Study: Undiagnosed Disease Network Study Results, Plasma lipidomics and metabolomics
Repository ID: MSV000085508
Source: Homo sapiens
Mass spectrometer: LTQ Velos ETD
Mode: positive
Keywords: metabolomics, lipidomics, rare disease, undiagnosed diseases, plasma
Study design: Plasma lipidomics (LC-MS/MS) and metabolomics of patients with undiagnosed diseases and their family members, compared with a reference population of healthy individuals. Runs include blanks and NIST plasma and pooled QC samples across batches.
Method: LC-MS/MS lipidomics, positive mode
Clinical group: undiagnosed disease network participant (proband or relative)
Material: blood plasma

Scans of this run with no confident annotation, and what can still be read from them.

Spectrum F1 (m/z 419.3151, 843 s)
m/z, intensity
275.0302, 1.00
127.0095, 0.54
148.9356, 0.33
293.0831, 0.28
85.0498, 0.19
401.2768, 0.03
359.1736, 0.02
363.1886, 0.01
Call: Best ion formula, uncertain: C26H43O4+. A better scan would help confirm this. Some main peaks are unassigned, so the spectrum may be mixed.

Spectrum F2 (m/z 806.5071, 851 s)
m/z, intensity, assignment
806.5094, 1.00, C48H69N3NaO6+ precursor
370.1740, 0.21, C18H25N3NaO4+
588.3416, 0.15, 
152.0070, 0.05, C3H3N3NaO3+
219.1746, 0.04, C15H23O+
241.1568, 0.04, C15H22NaO+
Call: Tentatively CC(C)Cc1cc(Cn2c(=O)n(Cc3cc(CC(C)C)c(O)c(C(C)(C)C)c3)c(=O)n(Cc3cc(CC(C)C)c(O)c(C(C)(C)C)c3)c2=O)cc(C(C)(C)C)c1O or a related isomer (C48H69N3O6, [M+Na]+). Likely class: Benzene and substituted derivatives. Confidence 0.51.
Ranked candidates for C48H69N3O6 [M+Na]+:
- Irganox 3114, CC(C)(C)c1cc(Cn2c(=O)n(Cc3cc(C(C)(C)C)c(O)c(C(C)(C)C)c3)c(=O)n(Cc3cc(C(C)(C)C)c(O)c(C(C)(C)C)c3)c2=O)cc(C(C)(C)C)c1O: 0.30
- CC(C)Cc1cc(Cn2c(=O)n(Cc3cc(CC(C)C)c(O)c(C(C)(C)C)c3)c(=O)n(Cc3cc(CC(C)C)c(O)c(C(C)(C)C)c3)c2=O)cc(C(C)(C)C)c1O: 0.03
- not listed: 0.67

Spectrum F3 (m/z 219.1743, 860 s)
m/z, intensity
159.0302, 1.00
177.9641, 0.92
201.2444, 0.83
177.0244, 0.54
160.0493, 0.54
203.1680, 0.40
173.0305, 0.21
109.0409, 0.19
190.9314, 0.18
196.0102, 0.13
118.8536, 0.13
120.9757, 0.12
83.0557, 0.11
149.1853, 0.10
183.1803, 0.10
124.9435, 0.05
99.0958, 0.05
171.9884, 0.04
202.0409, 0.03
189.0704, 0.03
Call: Best ion formula, uncertain: C15H23O+. A better scan would help confirm this. Some main peaks are unassigned, so the spectrum may be mixed.

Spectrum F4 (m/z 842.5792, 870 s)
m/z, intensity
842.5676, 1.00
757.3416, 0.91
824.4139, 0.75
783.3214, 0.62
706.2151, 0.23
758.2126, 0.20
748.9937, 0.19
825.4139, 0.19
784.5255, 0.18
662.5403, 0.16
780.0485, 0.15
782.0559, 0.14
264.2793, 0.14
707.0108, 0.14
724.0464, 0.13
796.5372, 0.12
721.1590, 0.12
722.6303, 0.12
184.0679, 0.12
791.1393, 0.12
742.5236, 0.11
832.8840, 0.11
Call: Best ion formula, uncertain: C50H76N5O6+. This ion alone may not settle the call. Some main peaks are unassigned, so the spectrum may be mixed.

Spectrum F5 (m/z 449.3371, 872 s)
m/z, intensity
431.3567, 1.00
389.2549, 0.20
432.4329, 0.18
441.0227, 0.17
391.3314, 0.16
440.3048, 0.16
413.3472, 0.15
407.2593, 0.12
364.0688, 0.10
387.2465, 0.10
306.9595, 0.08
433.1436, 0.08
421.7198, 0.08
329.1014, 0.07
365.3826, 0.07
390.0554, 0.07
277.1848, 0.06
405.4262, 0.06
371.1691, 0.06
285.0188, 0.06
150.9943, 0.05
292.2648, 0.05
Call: Best ion formula, uncertain: C26H45N2O4+. A better scan would help confirm this. Some main peaks are unassigned, so the spectrum may be mixed.

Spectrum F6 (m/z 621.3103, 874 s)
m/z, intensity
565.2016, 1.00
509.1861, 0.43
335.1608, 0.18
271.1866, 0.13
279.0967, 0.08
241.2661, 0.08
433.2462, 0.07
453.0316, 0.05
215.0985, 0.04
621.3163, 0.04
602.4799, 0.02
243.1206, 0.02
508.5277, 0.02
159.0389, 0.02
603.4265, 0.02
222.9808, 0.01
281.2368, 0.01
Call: Composition C33H51O7P2+; not identified further. A better scan would help confirm this. Some main peaks are unassigned, so the spectrum may be mixed.

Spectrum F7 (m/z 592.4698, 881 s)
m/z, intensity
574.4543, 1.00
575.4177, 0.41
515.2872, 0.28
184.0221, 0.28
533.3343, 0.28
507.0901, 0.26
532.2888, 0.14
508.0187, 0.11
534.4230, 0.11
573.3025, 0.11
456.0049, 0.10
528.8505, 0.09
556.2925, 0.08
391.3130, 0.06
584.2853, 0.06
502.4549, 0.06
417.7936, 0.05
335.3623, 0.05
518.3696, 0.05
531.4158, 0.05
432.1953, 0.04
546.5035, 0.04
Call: Composition C32H67NO6P+; not identified further. A better scan would help confirm this. Some main peaks are unassigned, so the spectrum may be mixed.

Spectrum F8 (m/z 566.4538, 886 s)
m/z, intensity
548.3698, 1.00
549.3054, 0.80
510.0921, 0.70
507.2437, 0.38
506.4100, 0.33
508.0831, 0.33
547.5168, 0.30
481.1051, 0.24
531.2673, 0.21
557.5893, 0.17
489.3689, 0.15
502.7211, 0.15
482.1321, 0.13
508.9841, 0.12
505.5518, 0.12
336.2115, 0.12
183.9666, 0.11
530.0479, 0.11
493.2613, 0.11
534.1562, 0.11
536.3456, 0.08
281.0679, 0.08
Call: Composition C30H65NO6P+; not identified further. A better scan would help confirm this. Some main peaks are unassigned, so the spectrum may be mixed.

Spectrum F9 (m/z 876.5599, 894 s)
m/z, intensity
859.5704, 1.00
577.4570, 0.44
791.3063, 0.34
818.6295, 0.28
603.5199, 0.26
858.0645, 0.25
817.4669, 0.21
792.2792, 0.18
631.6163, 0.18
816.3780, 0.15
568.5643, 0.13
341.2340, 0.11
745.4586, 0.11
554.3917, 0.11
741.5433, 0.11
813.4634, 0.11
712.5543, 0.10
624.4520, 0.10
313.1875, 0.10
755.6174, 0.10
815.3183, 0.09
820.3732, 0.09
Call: Best ion formula, uncertain: C45H83NO13P+. A better scan would help confirm this.

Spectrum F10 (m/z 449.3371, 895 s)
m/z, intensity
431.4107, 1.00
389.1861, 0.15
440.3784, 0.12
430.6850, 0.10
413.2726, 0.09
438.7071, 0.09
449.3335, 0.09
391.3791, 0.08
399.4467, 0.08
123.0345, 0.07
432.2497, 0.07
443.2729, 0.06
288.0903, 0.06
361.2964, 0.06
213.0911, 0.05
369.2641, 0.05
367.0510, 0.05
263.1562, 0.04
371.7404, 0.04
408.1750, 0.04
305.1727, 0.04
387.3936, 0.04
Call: Composition C26H45N2O4+; not identified further. A better scan would help confirm this. Some main peaks are unassigned, so the spectrum may be mixed.

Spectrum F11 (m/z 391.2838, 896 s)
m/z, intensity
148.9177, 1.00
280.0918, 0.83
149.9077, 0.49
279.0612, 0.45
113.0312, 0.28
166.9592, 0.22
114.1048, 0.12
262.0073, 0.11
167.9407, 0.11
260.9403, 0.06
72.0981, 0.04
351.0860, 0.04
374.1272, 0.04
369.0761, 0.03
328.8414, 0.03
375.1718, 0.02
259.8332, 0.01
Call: Best ion formula, uncertain: C24H39O4+. A better scan would help confirm this. Some main peaks are unassigned, so the spectrum may be mixed.

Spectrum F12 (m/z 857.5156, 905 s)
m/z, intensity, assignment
597.5141, 1.00, 
283.0077, 1.00, C11H7O9+
575.5151, 0.43, 
615.4990, 0.09, C39H67O5+
601.2358, 0.03, 
264.9948, 0.03, 
595.3030, 0.02, 
202.9801, 0.02, 
839.6503, 0.02, 
415.2474, 0.01, 
Call: Likely formula C43H79O13P ([M+Na]+, ion C43H79NaO13P+). A better scan would help confirm this. Confidence 0.73.

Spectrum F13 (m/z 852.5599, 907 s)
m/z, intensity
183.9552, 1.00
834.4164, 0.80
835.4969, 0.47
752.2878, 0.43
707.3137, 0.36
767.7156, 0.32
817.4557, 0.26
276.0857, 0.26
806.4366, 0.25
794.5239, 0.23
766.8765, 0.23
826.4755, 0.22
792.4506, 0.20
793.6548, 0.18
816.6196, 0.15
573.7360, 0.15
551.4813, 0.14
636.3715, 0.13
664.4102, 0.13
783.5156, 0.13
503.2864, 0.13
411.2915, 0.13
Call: Best ion formula, uncertain: C43H83NO13P+. This ion alone may not settle the call.

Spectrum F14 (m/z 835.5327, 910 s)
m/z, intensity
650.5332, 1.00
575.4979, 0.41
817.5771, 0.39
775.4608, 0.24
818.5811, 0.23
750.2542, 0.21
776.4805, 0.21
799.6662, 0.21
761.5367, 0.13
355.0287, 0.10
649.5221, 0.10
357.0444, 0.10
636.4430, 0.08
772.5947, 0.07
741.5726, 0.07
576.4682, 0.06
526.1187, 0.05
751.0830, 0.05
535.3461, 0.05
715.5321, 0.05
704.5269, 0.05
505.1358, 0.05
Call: Best ion formula, uncertain: C43H80O13P+.

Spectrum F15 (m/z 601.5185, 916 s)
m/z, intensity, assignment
601.5199, 1.00, C39H69O4+ precursor
95.0855, 0.38, C7H11+
109.1013, 0.27, C8H13+
135.1172, 0.23, C10H15+
121.1014, 0.22, C9H13+
265.2532, 0.19, C18H33O+
123.1171, 0.18, C9H15+
263.2376, 0.16, C18H31O+
149.1328, 0.13, C11H17+
97.1012, 0.13, C7H13+
93.0698, 0.11, C7H9+
107.0857, 0.11, C8H11+
137.1329, 0.09, C10H17+
247.2425, 0.08, C18H31+
163.1485, 0.08, C12H19+
133.1014, 0.08, C10H13+
111.1170, 0.07, C8H15+
175.1484, 0.06, C13H19+
161.1328, 0.06, C12H17+
151.1485, 0.05, C11H19+
245.2272, 0.05, C18H29+
153.1279, 0.05, C10H17O+
Call: Likely formula C39H70O5 ([M+H-H2O]+, ion C39H69O4+). Confidence 0.84.
